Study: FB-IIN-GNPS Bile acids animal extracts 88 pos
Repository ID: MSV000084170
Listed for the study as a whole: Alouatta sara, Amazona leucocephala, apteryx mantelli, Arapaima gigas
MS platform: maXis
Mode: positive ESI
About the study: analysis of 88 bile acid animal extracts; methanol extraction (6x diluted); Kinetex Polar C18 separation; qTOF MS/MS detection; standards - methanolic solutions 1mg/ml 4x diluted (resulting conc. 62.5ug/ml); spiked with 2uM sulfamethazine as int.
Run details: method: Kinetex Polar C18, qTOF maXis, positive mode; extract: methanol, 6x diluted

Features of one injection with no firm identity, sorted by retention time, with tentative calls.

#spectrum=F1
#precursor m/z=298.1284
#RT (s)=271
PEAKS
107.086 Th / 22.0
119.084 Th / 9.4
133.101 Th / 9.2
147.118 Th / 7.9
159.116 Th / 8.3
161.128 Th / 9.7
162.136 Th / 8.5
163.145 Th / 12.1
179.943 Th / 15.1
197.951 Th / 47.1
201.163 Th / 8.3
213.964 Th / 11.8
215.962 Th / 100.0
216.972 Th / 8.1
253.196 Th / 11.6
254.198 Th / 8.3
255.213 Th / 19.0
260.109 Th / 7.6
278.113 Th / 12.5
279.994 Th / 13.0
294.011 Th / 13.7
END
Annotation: Low-mass fragments fit 161.128 C7H17N2O2+, 133.101 C10H13+.

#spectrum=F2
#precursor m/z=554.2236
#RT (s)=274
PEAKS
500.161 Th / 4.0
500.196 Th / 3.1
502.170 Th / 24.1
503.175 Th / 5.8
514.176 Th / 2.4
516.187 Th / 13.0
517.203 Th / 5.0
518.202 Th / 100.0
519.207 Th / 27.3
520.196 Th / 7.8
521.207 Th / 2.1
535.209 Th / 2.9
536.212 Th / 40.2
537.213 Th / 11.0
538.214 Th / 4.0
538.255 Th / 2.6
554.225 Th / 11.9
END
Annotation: Neutral losses: H2O to 536.212, 2 H2O to 518.202.

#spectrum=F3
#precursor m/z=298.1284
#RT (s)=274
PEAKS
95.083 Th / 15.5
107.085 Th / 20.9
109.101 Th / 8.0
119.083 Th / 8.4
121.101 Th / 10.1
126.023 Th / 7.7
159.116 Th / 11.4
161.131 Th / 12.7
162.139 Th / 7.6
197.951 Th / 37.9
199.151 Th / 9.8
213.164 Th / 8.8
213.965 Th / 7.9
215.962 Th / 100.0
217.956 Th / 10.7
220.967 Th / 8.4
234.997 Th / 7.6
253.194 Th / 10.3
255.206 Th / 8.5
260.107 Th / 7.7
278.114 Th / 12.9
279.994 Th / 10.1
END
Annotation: Low-mass fragments fit 121.101 C9H13+, 109.101 C8H13+.

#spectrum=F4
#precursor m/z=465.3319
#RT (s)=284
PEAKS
126.024 Th / 11.8
147.119 Th / 11.2
159.118 Th / 21.5
161.134 Th / 13.1
173.131 Th / 13.0 <C13H17+>
199.148 Th / 19.7 <C15H19+>
211.145 Th / 22.4
213.163 Th / 19.4 <C16H21+>
229.160 Th / 16.4
237.162 Th / 18.5
241.158 Th / 10.8 <C17H21O+>
255.175 Th / 13.6 <C18H23O+>
269.189 Th / 13.8
319.241 Th / 35.9 <C24H31+ (C2H14N2O5 lost)>
320.242 Th / 12.1
337.252 Th / 100.0 <C24H33O+ (C2H12N2O4 lost)>
338.258 Th / 31.2
355.265 Th / 82.7
356.265 Th / 19.4
412.285 Th / 34.1 <C26H38NO3+ (2 H2O + NH3 lost)>
430.294 Th / 57.5 <C26H40NO4+ (H2O + NH3 lost)>
431.301 Th / 20.4 <C26H41NO4+•>
END
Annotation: [M+NH4]+ of C26H41NO5; best candidate, uncertain: 7-oxo-glycolithocholate, CC(CCC(=O)NCC(=O)O)C1CCC2C3C(=O)CC4CC(O)CCC4(C)C3CCC12C. Class: Steroids and steroid derivatives. Estimated probability 0.54.
Ranked candidates for C26H41NO5 [M+NH4]+: 7-oxo-glycolithocholate, CC(CCC(=O)NCC(=O)O)C1CCC2C3C(=O)CC4CC(O)CCC4(C)C3CCC12C (0.54); not listed (0.46)

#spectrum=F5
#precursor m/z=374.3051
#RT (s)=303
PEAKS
100.075 Th / 26.8 <C5H10NO+>
107.087 Th / 29.2
119.086 Th / 26.9 <C9H11+>
133.101 Th / 39.3 <C10H13+>
135.116 Th / 42.9 <C10H15+>
145.101 Th / 28.7 <C11H13+>
147.116 Th / 86.1 <C11H15+>
149.133 Th / 29.5
159.118 Th / 40.2
161.132 Th / 40.4 <C12H17+>
163.111 Th / 46.8 <C11H15O+>
175.147 Th / 72.8 <C13H19+ (C11H21NO2 lost)>
177.128 Th / 73.7 <C12H17O+ (C12H23NO lost)>
187.149 Th / 28.1
189.126 Th / 34.7
189.163 Th / 30.4 <C14H21+ (C10H19NO2 lost)>
201.164 Th / 100.0 <C15H21+ (C9H19NO2 lost)>
215.179 Th / 54.8 <C16H23+ (C8H17NO2 lost)>
321.257 Th / 54.4 <C24H33+ (2 H2O + NH3 lost)>
339.270 Th / 81.5
356.293 Th / 75.0 <C24H38NO+ (H2O lost)>
357.298 Th / 25.8
END
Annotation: Best ion formula, uncertain: C24H40NO2+. Estimated probability 0.70.
Ranked candidates: CC(CCC(N)=O)C1CCC2C3CC=C4CC(O)CCC4(C)C3CCC12C as [M+H]+ (0.18); CC(CCC(N)=O)C1CCC2C3C(O)CC4CC(O)CCC4(C)C3CCC12C as [M+H-H2O]+ (0.05); CC(CCC(N)=O)C1CCC2C3CC(O)C4CC(O)CCC4(C)C3CCC12C as [M+H-H2O]+ (in silico) (0.04); not listed (0.73)

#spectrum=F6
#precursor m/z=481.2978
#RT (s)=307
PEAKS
126.023 Th / 94.0
133.102 Th / 40.0 <C10H13+>
145.101 Th / 45.8 <C11H13+>
147.117 Th / 65.4 <C11H15+>
149.131 Th / 34.4 <C11H17+>
159.116 Th / 64.0 <C12H15+>
161.132 Th / 46.2 <C12H17+>
173.131 Th / 43.5
201.164 Th / 39.6 <C15H21+>
208.063 Th / 35.8
213.164 Th / 50.2 <C16H21+>
215.179 Th / 37.7 <C16H23+>
227.179 Th / 35.4 <C17H23+>
253.194 Th / 34.8
255.210 Th / 46.2 <C19H27+>
257.228 Th / 53.0
323.274 Th / 63.3 <C24H35+ (C3H10O5S lost)>
341.283 Th / 75.2 <C24H37O+ (C3H8O4S lost)>
365.319 Th / 94.5
366.323 Th / 33.0
383.329 Th / 87.3
466.298 Th / 100.0
END
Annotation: Likely formula C27H48O7S ([M+H-2H2O]+, ion C27H45O5S+). Class: Steroids and steroid derivatives. This scan alone may not settle the call. Estimated probability 0.77.

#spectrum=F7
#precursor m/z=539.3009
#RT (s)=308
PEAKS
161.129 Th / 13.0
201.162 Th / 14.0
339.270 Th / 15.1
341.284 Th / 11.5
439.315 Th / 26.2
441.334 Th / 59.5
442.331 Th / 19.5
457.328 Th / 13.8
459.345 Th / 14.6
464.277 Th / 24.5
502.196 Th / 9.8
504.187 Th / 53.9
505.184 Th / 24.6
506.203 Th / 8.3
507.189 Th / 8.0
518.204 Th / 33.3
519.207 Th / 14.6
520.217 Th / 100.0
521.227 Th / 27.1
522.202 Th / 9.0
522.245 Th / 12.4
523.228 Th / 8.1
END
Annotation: Best ion formula, uncertain: C27H48NaO7S+.

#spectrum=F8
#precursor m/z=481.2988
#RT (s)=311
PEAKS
107.085 Th / 20.1 <C8H11+>
119.085 Th / 19.1 <C9H11+>
133.101 Th / 19.0 <C10H13+>
135.116 Th / 20.5 <C10H15+>
145.101 Th / 41.8 <C11H13+>
147.117 Th / 55.1 <C11H15+>
159.116 Th / 29.6 <C12H15+>
161.133 Th / 21.5
173.132 Th / 22.6 <C13H17+>
187.147 Th / 25.0 <C14H19+>
201.164 Th / 20.8 <C15H21+>
213.163 Th / 41.2 <C16H21+>
215.180 Th / 19.7 <C16H23+>
253.196 Th / 28.7
255.212 Th / 26.5
257.224 Th / 38.6
355.193 Th / 25.1 <C19H31O4S+ (C8H14O lost)>
365.321 Th / 100.0
366.324 Th / 30.1
383.331 Th / 81.3 <C27H43O+ (H2O4S lost)>
384.334 Th / 20.6
463.289 Th / 28.9
END
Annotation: Likely formula C27H48O7S ([M+H-2H2O]+, ion C27H45O5S+). Class: Steroids and steroid derivatives. Estimated probability 0.92.
Ranked candidates for C27H48O7S [M+H-2H2O]+: CC(CCCC(C)C1CCC2C3C(O)CC4CC(O)CCC4(C)C3CC(O)C12C)COS(=O)(=O)O (in silico) (0.10); not listed (0.90)

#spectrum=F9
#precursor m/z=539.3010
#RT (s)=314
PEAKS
161.132 Th / 2.1
189.161 Th / 2.2
201.163 Th / 5.2 <C15H21+>
215.179 Th / 3.8
243.209 Th / 2.1
250.110 Th / 3.0
342.173 Th / 2.0
344.193 Th / 2.0
381.314 Th / 5.8
441.333 Th / 100.0 <C27H46NaO3+ (H2O4S lost)>
442.338 Th / 26.2
443.338 Th / 3.4
459.344 Th / 15.1 <C27H48NaO4+ (SO3 lost)>
460.350 Th / 6.0
506.330 Th / 13.6
END
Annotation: Likely formula C27H48O7S ([M+Na]+, ion C27H48NaO7S+). Class: Steroids and steroid derivatives. Estimated probability 0.90.

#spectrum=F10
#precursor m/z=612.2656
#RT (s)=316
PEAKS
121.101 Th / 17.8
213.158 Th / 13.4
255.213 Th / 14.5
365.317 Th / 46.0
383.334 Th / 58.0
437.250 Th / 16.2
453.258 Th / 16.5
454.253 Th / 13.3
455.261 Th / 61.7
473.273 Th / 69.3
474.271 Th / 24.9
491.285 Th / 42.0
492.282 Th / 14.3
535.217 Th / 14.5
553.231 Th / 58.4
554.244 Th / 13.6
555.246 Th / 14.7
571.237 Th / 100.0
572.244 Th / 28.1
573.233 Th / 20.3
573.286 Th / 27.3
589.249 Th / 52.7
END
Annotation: Low-mass fragments fit 121.101 C9H13+.

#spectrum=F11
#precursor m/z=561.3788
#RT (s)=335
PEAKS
95.087 Th / 7.2
109.100 Th / 5.6
141.017 Th / 12.9 <C6H5O4+>
147.118 Th / 14.1
148.004 Th / 15.1
159.120 Th / 6.5
161.131 Th / 8.4 <C12H17+>
173.130 Th / 5.4
187.149 Th / 5.4 <C14H19+>
199.148 Th / 7.9 <C15H19+>
201.163 Th / 10.5 <C15H21+>
203.179 Th / 4.8 <C15H23+>
213.164 Th / 11.5 <C16H21+>
227.181 Th / 10.2
241.195 Th / 12.2 <C18H25+>
253.194 Th / 23.0 <C19H25+>
254.203 Th / 32.8 <C19H26+•>
255.210 Th / 100.0 <C19H27+>
256.214 Th / 21.3
367.335 Th / 68.4 <C27H43+ (C6H10O7 lost)>
368.338 Th / 22.9
484.257 Th / 7.7
END
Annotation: Best ion formula, uncertain: C33H53O7+. Estimated probability 0.66.
Ranked candidates for C33H52O7 [M+H]+: Vitamin D3 glucosiduronate, C=C1CCC(OC2OC(C(=O)O)C(O)C(O)C2O)CC1=CC=C1CCCC2(C)C1CCC2C(C)CCCC(C)C (0.35); not listed (0.65)

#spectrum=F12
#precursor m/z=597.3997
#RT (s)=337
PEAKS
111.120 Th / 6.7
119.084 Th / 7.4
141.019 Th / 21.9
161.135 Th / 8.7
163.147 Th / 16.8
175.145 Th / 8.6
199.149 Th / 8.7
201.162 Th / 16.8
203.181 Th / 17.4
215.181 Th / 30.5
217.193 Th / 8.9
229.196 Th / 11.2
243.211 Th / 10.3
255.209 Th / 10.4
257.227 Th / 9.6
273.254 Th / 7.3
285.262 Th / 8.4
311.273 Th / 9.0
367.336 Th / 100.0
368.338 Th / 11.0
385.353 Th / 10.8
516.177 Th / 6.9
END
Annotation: No annotation.

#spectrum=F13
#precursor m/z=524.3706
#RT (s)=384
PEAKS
98.981 Th / 5.2
104.076 Th / 2.8
104.109 Th / 14.1
124.998 Th / 7.5
135.001 Th / 3.0
148.006 Th / 4.8
184.073 Th / 100.0 <C5H15NO4P+>
185.076 Th / 10.5
186.075 Th / 6.1
258.102 Th / 4.8
301.183 Th / 3.3
308.778 Th / 3.6
312.298 Th / 3.4
341.302 Th / 9.4
499.289 Th / 2.8
506.360 Th / 4.3 <C26H53NO6P+ (H2O lost)>
524.364 Th / 7.4 <C26H55NO7P+ precursor>
END
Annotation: Ion formula C26H55NO7P+; adduct and structure open. Class: Glycerophospholipids. This scan alone may not settle the call. Estimated probability 0.98.

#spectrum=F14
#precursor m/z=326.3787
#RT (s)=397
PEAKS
107.085 Th / 5.2
149.983 Th / 7.9
186.222 Th / 53.7 <C12H28N+ (C10H20 lost)>
187.227 Th / 9.0
226.885 Th / 7.3
252.892 Th / 5.3
326.377 Th / 100.0 <C22H48N+ precursor>
END
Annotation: [M]+ of C22H48N; a weak lead is Didecyl-dimethylammonium, CCCCCCCCCC[N+](C)(C)CCCCCCCCCC or something close to it. Estimated probability 0.62.
Ranked candidates for C22H48N [M]+: Didecyl-dimethylammonium, CCCCCCCCCC[N+](C)(C)CCCCCCCCCC (0.62); not listed (0.38)

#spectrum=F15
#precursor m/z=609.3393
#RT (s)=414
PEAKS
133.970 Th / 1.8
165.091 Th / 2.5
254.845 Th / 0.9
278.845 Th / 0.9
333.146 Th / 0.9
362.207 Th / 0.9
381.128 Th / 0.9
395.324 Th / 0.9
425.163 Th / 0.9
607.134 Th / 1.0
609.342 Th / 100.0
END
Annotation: Best ion formula, uncertain: C34H50NaO8+.

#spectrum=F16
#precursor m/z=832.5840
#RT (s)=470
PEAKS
146.982 Th / 16.0 <C2H5NaO4P+>
184.073 Th / 100.0
627.538 Th / 7.1
628.526 Th / 2.3
649.516 Th / 23.2
650.513 Th / 7.6
651.531 Th / 2.3
773.503 Th / 7.6
774.517 Th / 7.5
832.577 Th / 11.5 <C46H84NNaO8P+ precursor>
END
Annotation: Best ion formula, uncertain: C46H84NNaO8P+. Class: Glycerophospholipids. Estimated probability 0.61.

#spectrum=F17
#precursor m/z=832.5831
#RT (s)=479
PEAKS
146.983 Th / 28.4
164.993 Th / 2.2
184.074 Th / 100.0
185.077 Th / 3.3
303.114 Th / 2.0
341.305 Th / 7.8 <C21H41O3+>
478.327 Th / 3.1
489.239 Th / 2.3
627.538 Th / 6.8
649.517 Th / 24.7
650.517 Th / 14.1
651.521 Th / 2.9
773.515 Th / 14.4
774.505 Th / 5.1 <C42H74NNaO8P+ (C4H10 lost)>
832.579 Th / 13.2 <C46H84NNaO8P+ precursor>
END
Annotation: Best ion formula, uncertain: C46H84NNaO8P+. Class: Glycerophospholipids. Estimated probability 0.61.

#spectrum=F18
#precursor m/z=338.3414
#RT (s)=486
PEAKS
95.087 Th / 5.1
97.097 Th / 2.2
134.096 Th / 14.8
142.078 Th / 2.1
144.143 Th / 2.5
177.103 Th / 2.1
256.263 Th / 100.0 <C16H34NO+ (C6H10 lost)>
257.266 Th / 16.7
266.192 Th / 2.7
267.196 Th / 5.3
338.343 Th / 12.4 <C22H44NO+ precursor>
END
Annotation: [M+H]+ of C22H43NO; probably N-cyclohexylhexadecanamide, CCCCCCCCCCCCCCCC(=O)NC1CCCCC1 or a near isomer. Estimated probability 0.73.
Ranked candidates for C22H43NO [M+H]+: N-cyclohexylhexadecanamide, CCCCCCCCCCCCCCCC(=O)NC1CCCCC1 (0.73); not listed (0.27)

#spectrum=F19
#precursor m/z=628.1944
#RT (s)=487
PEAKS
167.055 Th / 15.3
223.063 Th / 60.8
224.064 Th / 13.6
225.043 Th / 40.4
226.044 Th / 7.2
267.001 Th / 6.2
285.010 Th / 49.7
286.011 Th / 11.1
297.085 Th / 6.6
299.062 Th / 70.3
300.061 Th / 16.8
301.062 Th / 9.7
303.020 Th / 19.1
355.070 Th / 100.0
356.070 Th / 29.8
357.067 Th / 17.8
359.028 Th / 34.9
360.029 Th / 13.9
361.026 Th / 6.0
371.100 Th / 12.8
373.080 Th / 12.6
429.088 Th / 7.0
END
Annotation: Reads as siloxane background ion. Estimated probability 0.95.

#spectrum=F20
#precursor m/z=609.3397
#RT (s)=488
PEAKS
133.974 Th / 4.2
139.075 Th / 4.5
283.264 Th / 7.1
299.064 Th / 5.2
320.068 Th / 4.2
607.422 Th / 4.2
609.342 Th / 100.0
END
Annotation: Reads as siloxane background ion. This scan alone may not settle the call. Estimated probability 0.93.

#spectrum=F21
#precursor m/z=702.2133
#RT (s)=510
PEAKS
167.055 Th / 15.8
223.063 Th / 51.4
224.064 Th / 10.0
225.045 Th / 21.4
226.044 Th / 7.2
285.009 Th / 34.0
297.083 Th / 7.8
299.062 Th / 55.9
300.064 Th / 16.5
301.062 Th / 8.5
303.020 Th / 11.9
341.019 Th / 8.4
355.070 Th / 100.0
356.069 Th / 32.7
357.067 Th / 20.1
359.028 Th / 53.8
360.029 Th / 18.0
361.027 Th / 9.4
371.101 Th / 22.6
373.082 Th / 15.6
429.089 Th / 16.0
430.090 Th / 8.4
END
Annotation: Reads as siloxane background ion. Estimated probability 0.95.

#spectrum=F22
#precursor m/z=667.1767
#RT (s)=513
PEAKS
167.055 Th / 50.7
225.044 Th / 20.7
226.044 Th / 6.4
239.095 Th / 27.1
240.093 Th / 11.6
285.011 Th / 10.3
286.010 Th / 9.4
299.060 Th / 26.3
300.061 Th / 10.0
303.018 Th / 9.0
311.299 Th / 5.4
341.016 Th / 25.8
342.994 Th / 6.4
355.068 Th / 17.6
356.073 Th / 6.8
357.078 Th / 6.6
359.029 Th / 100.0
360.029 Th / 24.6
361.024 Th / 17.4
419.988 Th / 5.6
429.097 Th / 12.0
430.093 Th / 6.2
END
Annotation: Reads as siloxane background ion. Estimated probability 0.95.
